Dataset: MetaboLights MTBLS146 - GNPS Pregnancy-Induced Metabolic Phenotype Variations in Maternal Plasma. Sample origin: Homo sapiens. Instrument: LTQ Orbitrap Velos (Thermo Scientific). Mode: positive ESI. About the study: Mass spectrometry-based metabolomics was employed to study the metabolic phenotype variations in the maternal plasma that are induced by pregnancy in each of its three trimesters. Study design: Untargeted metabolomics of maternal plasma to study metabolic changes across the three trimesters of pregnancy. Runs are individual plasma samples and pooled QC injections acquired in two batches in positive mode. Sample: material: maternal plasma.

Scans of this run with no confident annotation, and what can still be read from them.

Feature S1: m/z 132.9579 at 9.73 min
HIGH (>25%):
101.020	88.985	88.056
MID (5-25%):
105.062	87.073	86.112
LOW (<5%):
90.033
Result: Reads as inorganic or metal-containing ion. A better scan would help confirm this.

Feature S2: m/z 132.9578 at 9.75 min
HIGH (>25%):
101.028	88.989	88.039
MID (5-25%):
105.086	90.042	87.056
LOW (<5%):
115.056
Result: Reads as inorganic or metal-containing ion. A better scan would help confirm this.

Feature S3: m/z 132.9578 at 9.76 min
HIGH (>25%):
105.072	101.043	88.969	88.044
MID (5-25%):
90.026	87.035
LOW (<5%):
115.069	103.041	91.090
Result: Reads as inorganic or metal-containing ion. A better scan would help confirm this.

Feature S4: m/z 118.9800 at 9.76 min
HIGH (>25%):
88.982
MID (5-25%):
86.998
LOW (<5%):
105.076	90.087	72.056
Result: Reads as inorganic or metal-containing ion. A better scan would help confirm this.

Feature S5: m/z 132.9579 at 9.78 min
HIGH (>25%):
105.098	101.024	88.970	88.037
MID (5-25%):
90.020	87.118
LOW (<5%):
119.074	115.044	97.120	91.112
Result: Reads as inorganic or metal-containing ion. A better scan would help confirm this.

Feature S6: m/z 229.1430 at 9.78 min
HIGH (>25%):
211.132 [C12H19O3+ loss of H2O]	147.099	129.090 [C7H13O2+]
MID (5-25%):
197.088	193.117	141.138	111.106
LOW (<5%):
201.086	185.065	183.077
Result: Ion formula probably C12H21O4+. A better scan would help confirm this.

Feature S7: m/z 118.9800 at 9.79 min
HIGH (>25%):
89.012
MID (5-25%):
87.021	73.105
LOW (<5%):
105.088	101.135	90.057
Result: Reads as inorganic or metal-containing ion. A better scan would help confirm this.

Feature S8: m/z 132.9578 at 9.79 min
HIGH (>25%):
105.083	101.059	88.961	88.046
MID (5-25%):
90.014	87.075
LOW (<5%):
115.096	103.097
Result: Reads as inorganic or metal-containing ion. A better scan would help confirm this.
